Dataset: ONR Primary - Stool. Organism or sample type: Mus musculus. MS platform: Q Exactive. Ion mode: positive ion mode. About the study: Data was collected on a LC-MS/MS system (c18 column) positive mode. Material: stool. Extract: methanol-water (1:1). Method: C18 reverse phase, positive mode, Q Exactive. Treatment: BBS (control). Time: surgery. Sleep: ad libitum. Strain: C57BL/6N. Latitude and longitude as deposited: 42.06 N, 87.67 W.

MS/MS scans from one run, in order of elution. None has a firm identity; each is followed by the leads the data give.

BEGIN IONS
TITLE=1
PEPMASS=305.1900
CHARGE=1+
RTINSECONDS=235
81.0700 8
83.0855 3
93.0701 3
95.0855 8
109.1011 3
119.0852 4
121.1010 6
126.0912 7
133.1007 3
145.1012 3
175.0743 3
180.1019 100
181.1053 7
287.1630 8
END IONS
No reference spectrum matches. Formula: undetermined. Fragments with one fitting formula: 126.0912 C7H12NO+, 121.1010 C9H13+, 95.0855 C7H11+, 81.0700 C6H9+.

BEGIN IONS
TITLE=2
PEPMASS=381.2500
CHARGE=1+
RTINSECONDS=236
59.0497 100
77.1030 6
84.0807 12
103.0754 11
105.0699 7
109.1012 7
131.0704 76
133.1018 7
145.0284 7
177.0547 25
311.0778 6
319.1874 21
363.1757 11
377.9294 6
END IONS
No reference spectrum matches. Formula candidates: C19H33N4O4+ (63% of fragment height). Fragments with one fitting formula: 133.1018 C10H13+, 131.0704 C6H11O3+, 109.1012 C8H13+, 105.0699 C8H9+, 103.0754 C5H11O2+, 84.0807 C5H10N+, 59.0497 C3H7O+.

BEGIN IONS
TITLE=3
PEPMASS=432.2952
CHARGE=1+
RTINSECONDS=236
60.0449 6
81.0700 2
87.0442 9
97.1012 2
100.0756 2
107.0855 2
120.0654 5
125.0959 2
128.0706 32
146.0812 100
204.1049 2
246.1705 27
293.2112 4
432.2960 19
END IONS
Tentative composition C22H42NO7+. This scan alone may not settle the call.
Assigned peaks: m/z 60.0449 C2H6NO+; m/z 87.0442 C4H7O2+; m/z 120.0654 C4H10NO3+; m/z 128.0706 C6H10NO2+; m/z 146.0812 C6H12NO3+; m/z 246.1705 C12H24NO4+; m/z 432.2960 precursor

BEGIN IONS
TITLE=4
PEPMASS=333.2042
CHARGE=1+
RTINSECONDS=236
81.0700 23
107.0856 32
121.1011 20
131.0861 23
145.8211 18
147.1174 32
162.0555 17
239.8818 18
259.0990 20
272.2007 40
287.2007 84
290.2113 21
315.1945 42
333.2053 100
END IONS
Composition C18H30NaO4+; not identified further. This ion alone may not settle the call.

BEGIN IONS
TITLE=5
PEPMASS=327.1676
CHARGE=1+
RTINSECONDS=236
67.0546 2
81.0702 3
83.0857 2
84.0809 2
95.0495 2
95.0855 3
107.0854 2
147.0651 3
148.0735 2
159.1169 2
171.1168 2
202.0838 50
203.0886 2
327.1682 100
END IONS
Ion C17H24N2NaO3+, likely [M+Na]+ of C17H24N2O3; structure open. This scan alone may not settle the call.
Assigned peaks: m/z 67.0546 C5H7+; m/z 81.0702 C6H9+; m/z 83.0857 C6H11+; m/z 84.0809 C5H10N+; m/z 95.0495 C6H7O+; m/z 95.0855 C7H11+; m/z 171.1168 C13H15+; m/z 202.0838 C10H13NNaO2+; m/z 327.1682 precursor

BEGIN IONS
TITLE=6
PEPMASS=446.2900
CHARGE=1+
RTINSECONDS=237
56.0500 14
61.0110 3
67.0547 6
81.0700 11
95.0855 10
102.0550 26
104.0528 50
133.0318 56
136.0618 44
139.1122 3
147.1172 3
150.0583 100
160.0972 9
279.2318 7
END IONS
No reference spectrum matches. Formula: undetermined. Fragments with one fitting formula: 160.0972 C7H14NO3+, 136.0618 C5H6N5+, 102.0550 C4H8NO2+, 95.0855 C7H11+, 81.0700 C6H9+, 67.0547 C5H7+, 56.0500 C3H6N+.

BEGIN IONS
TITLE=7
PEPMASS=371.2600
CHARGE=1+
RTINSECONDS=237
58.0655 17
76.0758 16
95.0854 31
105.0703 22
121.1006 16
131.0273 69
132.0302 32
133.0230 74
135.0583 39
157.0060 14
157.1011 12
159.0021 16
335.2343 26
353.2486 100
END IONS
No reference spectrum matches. Formula: undetermined. Mass differences fit H2O to 353.2486. Fragments with one fitting formula: 157.1011 C12H13+, 121.1006 C9H13+, 105.0703 C8H9+, 95.0854 C7H11+, 76.0758 C3H10NO+, 58.0655 C3H8N+.

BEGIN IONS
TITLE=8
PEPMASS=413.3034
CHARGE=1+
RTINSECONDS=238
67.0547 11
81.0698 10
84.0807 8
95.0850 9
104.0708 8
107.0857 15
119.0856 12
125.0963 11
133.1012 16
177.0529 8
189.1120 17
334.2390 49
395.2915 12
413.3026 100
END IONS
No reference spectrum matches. Formula: undetermined. Fragments with one fitting formula: 133.1012 C10H13+, 125.0963 C8H13O+, 119.0856 C9H11+, 107.0857 C8H11+, 104.0708 C4H10NO2+, 95.0850 C7H11+, 84.0807 C5H10N+, 81.0698 C6H9+, 67.0547 C5H7+.

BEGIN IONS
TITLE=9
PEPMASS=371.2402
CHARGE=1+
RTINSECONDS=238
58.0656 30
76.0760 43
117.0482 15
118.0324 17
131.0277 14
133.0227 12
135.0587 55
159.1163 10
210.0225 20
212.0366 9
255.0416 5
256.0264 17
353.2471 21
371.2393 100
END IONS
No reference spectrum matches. Formula: undetermined. Fragments with one fitting formula: 159.1163 C12H15+, 76.0760 C3H10NO+, 58.0656 C3H8N+.

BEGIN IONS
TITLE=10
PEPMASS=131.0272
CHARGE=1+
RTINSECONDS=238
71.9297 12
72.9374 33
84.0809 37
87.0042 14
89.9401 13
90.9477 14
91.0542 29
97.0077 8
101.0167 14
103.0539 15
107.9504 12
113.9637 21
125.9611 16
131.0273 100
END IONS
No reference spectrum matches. Formula: undetermined. Mass differences fit CH2O to 101.0167.

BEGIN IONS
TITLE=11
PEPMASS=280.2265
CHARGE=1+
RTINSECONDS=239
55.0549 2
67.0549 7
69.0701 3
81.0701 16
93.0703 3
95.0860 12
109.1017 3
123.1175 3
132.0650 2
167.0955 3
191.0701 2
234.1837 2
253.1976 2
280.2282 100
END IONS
Tentative composition C17H30NO2+.
Assigned peaks: m/z 55.0549 C4H7+; m/z 67.0549 C5H7+; m/z 69.0701 C5H9+; m/z 81.0701 C6H9+; m/z 93.0703 C7H9+; m/z 95.0860 C7H11+; m/z 109.1017 C8H13+; m/z 123.1175 C9H15+; m/z 280.2282 precursor

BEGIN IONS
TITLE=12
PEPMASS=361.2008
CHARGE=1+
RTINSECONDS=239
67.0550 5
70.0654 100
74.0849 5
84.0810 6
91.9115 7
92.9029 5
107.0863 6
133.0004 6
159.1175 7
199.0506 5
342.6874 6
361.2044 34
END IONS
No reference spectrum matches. Formula: undetermined. Fragments with one fitting formula: 159.1175 C12H15+, 84.0810 C5H10N+, 70.0654 C4H8N+.

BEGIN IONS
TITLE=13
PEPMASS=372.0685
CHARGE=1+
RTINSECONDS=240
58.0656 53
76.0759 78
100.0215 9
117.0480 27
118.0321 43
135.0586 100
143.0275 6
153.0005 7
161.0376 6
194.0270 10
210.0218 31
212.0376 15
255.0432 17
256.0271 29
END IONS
Ion C14H18N3O5S2+, likely [M+H]+ of C14H17N3O5S2; structure open. Likely class: Benzothiazines.
Assigned peaks: m/z 58.0656 C3H8N+; m/z 76.0759 C3H10NO+; m/z 100.0215 C4H6NS+; m/z 117.0480 C4H9N2S+; m/z 118.0321 C4H8NOS+; m/z 135.0586 C4H11N2OS+; m/z 143.0275 C5H7N2OS+; m/z 153.0005 C7H5O2S+; m/z 194.0270 C9H8NO2S+; m/z 210.0218 C9H8NO3S+; m/z 212.0376 C9H10NO3S+; m/z 255.0432 C10H11N2O4S+; m/z 256.0271 C10H10NO5S+
Chance of each structure for C14H17N3O5S2 [M+H]+: CC(O)CNC(=S)NC(=O)C1=C(O)c2ccccc2S(=O)(=O)N1C (in silico), p=12%; other, p=88%

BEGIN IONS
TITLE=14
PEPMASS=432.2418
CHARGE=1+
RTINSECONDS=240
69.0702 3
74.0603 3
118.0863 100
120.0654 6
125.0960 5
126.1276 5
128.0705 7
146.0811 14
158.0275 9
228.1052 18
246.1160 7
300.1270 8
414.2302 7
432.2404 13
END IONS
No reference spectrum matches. Formula candidates: C21H38NO6S+ (100% of fragment height). The first would be C21H37NO6S as [M+H]+. If C21H38NO6S+: main product ions: 414.2302 C21H36NO5S+, 300.1270 C14H22NO4S+, 246.1160 C11H20NO3S+, 228.1052 C11H18NO2S+, 158.0275 C6H8NO2S+, 146.0811 C6H12NO3+, 128.0705 C6H10NO2+, 126.1276 C8H16N+, 125.0960 C8H13O+, 120.0654 C4H10NO3+, 118.0863 C5H12NO2+.

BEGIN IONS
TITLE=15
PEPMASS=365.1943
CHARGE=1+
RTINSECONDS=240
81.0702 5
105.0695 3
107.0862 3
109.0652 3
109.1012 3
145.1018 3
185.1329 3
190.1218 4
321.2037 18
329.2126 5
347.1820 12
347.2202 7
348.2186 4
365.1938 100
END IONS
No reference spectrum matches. Formula: undetermined. Mass differences fit CO2 to 321.2037. Fragments with one fitting formula: 145.1018 C11H13+, 109.1012 C8H13+, 109.0652 C7H9O+, 105.0695 C8H9+, 81.0702 C6H9+.
